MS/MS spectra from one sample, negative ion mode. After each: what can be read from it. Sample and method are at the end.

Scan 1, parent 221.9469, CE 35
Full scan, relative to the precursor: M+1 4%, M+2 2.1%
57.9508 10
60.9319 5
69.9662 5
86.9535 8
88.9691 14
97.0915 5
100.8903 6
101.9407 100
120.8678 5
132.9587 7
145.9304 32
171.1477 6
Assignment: Reads as inorganic or metal-containing ion. Estimated probability 0.80. RT = 8.1 min

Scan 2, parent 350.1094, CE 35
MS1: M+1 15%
87.0084 100 C3H3O3-
90.8611 5
98.0610 12 C5H8NO-
141.0249 5
149.9685 5 C2NO7-
149.9760 10
149.9835 13
149.9915 8
150.0000 9
150.0080 5
170.0457 7 C7H8NO4-
237.0852 5
244.7476 5
284.1580 6
Assignment: Tentative composition C13H20NO10-. A better scan would help confirm this. Estimated probability 0.72. RT = 8.1 min.
Structure candidates for C13H21NO10 [M-H]-, most likely first: N-Acetyl-9-O-acetylneuraminic acid, CC(=O)NC1C(O)CC(O)(C(=O)O)OC1C(O)C(O)COC(C)=O (26%); 7-O-Acetyl-N-acetylneuraminic acid, CC(=O)NC1C(O)CC(O)(C(=O)O)OC1C(OC(C)=O)C(O)CO (3%); CC(=O)NC1C(OC(C)=O)CC(O)(C(=O)O)OC1C(O)C(O)CO (3%); something else (68%)

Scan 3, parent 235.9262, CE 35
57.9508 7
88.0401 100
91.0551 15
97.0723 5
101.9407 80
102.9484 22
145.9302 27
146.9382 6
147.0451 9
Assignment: Reads as inorganic or metal-containing ion. Estimated probability 0.80. The spectrum may be mixed. RT = 8.1 min

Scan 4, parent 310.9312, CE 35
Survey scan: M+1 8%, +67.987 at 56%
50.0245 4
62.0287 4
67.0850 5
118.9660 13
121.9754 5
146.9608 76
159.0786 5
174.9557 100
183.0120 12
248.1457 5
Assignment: Reads as inorganic or metal-containing ion. Estimated probability 0.80. RT = 8.1 min

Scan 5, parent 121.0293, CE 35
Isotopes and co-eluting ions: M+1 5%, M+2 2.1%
75.0085 17
85.9473 5
92.0265 37 C6H4O-•
121.0291 100 precursor
Assignment: Tentative composition C7H5O2-. Estimated probability 0.51. RT = 8.1 min.
Structure candidates for C7H6O2 [M-H]-, most likely first: 4-hydroxybenzaldehyde, O=Cc1ccc(O)cc1 (28%); something else (72%)

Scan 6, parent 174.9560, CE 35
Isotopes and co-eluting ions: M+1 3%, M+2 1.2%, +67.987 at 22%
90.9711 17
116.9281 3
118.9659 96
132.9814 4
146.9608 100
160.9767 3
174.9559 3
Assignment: Reads as calcium adduct ion (CaC3H3O6-). Estimated probability 0.89. RT = 8.1 min

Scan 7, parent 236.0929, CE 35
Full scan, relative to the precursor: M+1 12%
73.0292 3
75.9880 2
83.9093 3
88.0401 100 C3H6NO2-
88.9327 3
91.0551 17 C7H7-
101.9406 41
102.9487 9
145.9306 18
146.9387 4
147.0448 9 C9H7O2- (C3H7NO2 lost)
164.0716 3
195.9552 2
225.8974 3
236.0928 18 precursor
Assignment: Likely formula C12H15NO4 ([M-H]-, ion C12H14NO4-). Class: Carboxylic acids and derivatives. A better scan would help confirm this. Estimated probability 0.89. RT = 8.1 min.
Structure candidates for C12H15NO4 [M-H]-, most likely first: 1-carboxyethylphenylalanine, CC(NC(Cc1ccccc1)C(=O)O)C(=O)O (9%); 2-[(2-methoxyacetyl)amino]-3-phenylpropanoic acid, COCC(=O)NC(Cc1ccccc1)C(=O)O (8%); N-lactoyl-phenylalanine, CC(O)C(=O)NC(Cc1ccccc1)C(=O)O (7%); something else (76%)

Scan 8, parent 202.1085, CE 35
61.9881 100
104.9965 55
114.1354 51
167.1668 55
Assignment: Tentative composition C9H16NO4-. Some main peaks are unassigned, so the spectrum may be mixed. The spectrum may be mixed. RT = 8.1 min

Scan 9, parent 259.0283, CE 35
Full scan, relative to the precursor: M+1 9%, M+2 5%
54.9610 2
58.9586 4
69.0205 2
78.9588 4
79.9569 6
92.0264 33 C6H4O-•
93.0343 16 C6H5O-
96.9695 6
102.9484 6
136.0161 12 C7H4O3-•
137.0241 12 C7H5O3-
146.9383 8
179.0710 100 C10H11O3- (piece *Oc1ccc(C(=O)OCCC)cc1)
186.1336 2
247.9341 3
259.0276 10 precursor
Assignment: [M-H]- of C10H12O6S, probably propyl 4-hydroxybenzoate sulfate, CCCOC(=O)c1ccc(OS(=O)(=O)O)cc1. Class: Benzene and substituted derivatives. Estimated probability 0.76. RT = 8.1 min.
Structure candidates for C10H12O6S [M-H]-, most likely first: propyl 4-hydroxybenzoate sulfate, CCCOC(=O)c1ccc(OS(=O)(=O)O)cc1 (76%); something else (24%)

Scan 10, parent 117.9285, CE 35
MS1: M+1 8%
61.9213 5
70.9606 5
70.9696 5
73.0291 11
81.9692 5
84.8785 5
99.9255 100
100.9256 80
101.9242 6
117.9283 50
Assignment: Reads as inorganic or metal-containing ion. Estimated probability 0.80. RT = 8.1 min

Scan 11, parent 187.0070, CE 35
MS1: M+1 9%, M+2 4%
57.0342 6 C3H5O-
71.0075 5
79.9571 28
104.0650 5
107.0499 100 C7H7O- (piece *Oc1ccc(C)cc1)
125.0968 7
187.0070 21 precursor
Assignment: [M-H]- of C7H8O4S, probably p-Cresol sulfate, Cc1ccc(OS(=O)(=O)O)cc1. Class: Organic sulfuric acids and derivatives. Estimated probability 0.72. RT = 8.1 min.
Structure candidates for C7H8O4S [M-H]-, most likely first: p-Cresol sulfate, Cc1ccc(OS(=O)(=O)O)cc1 (72%); o-cresol sulfate, Cc1ccccc1OS(=O)(=O)O (5%); something else (23%)

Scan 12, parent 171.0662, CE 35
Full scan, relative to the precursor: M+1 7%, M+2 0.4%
59.0068 3
79.9570 6
127.0761 100 C7H11O2- (CO2 lost)
139.9207 2
171.0661 8 precursor
Assignment: Likely formula C8H12O4 ([M-H]-, ion C8H11O4-). Estimated probability 0.89. RT = 8.1 min.
Structure candidates for C8H12O4 [M-H]-, most likely first: 1,4-Cyclohexanedicarboxylic acid, O=C(O)C1CCC(C(=O)O)CC1 (10%); something else (90%)

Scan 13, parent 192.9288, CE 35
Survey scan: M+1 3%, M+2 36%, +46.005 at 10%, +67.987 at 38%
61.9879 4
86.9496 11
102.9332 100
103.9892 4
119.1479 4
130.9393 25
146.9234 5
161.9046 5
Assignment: Reads as inorganic or metal-containing ion. Estimated probability 0.80. RT = 8.1 min

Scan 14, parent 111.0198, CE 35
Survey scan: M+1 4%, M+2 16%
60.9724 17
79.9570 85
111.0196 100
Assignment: Reads as inorganic or metal-containing ion. Estimated probability 0.80. RT = 8.1 min

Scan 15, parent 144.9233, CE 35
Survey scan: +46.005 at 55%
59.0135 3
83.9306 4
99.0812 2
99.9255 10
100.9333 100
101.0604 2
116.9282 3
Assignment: Reads as inorganic or metal-containing ion. Estimated probability 0.80. RT = 8.1 min

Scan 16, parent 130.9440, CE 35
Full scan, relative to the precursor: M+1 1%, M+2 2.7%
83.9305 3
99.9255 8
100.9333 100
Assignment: Reads as inorganic or metal-containing ion. Estimated probability 0.80. RT = 8.1 min

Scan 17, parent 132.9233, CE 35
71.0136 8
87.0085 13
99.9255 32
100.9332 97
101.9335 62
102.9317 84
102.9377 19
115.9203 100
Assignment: Reads as inorganic or metal-containing ion. Estimated probability 0.80. RT = 8.1 min

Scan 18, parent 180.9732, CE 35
92.9935 73
93.0344 7
96.9884 7
112.9853 100 C2F3O2- (CHNaO2 lost)
136.9833 56 C2HF3NaO2- (CO2 lost)
148.0739 6
Assignment: [M-H+HCOONa]- of C2HF3O2; best candidate, uncertain: Trifluoroacetic acid, O=C(O)C(F)(F)F. This ion alone may not settle the call. Estimated probability 0.66. The spectrum may be mixed. RT = 8.1 min

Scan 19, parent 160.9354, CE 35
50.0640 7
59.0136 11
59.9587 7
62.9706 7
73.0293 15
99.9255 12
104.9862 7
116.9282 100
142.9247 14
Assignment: Reads as inorganic or metal-containing ion. Estimated probability 0.80. The spectrum may be mixed. RT = 8.1 min

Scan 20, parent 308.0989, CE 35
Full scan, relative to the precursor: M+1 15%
63.8880 7
65.0389 7 C5H5-
87.0084 100 C3H3O3-
98.0608 20 C5H8NO-
136.0592 7
171.1888 8
225.1434 8
226.2253 7
280.8246 8
Assignment: [M-H]- of C11H19NO9; a weak lead is N-acetylneuraminate, CC(=O)NC1C(O)CC(O)(C(=O)O)OC1C(O)C(O)CO or something close to it. Class: Organooxygen compounds. Estimated probability 0.66. RT = 8.1 min.
Structure candidates for C11H19NO9 [M-H]-, most likely first: N-acetylneuraminate, CC(=O)NC1C(O)CC(O)(C(=O)O)OC1C(O)C(O)CO (47%); CC(=O)NC(C(O)C(O)CO)C1OC(O)(C(=O)O)CC1O (9%); Aceneuramic acid, CC(=O)NC(C(O)CC(=O)C(=O)O)C(O)C(O)C(O)CO (7%); something else (37%)

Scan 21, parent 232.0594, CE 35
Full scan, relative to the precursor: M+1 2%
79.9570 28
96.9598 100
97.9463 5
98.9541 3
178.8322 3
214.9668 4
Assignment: Reads as inorganic or metal-containing ion. Estimated probability 0.80. RT = 8.1 min

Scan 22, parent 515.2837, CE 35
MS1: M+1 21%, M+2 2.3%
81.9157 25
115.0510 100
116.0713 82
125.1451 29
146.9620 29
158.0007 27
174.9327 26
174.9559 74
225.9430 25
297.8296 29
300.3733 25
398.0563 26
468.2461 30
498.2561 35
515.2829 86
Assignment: Composition C22H39N6O8-; not identified further. A better scan would help confirm this. RT = 8.1 min

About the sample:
Source: Homo sapiens
Instrument: Thermo Fusion Tribrid Orbitrap
Clinical group: non-IBD control
Treatment: none (non-IBD control)
Material: colon biopsy
This injection: chromatography: Reversed phase; ACQUITY UPLC CSH C18 (100 x 1 mm, 1.7 um); sample source: Biopsy; factor: Control
Project: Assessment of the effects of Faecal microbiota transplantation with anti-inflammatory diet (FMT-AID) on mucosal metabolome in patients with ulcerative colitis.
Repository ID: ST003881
